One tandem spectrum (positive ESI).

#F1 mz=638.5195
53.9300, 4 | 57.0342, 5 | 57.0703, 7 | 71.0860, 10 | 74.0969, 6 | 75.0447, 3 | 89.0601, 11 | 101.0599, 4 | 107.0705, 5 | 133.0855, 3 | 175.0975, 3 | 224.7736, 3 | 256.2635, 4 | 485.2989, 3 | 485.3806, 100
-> Tentative composition C34H72NO9+. The call may need more than this one scan. Some main peaks are unassigned, so the spectrum may be mixed. Observed at 6.2 min.

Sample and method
Organism: Streptomyces sp.
Mass spectrometer: Q Exactive HF
Title: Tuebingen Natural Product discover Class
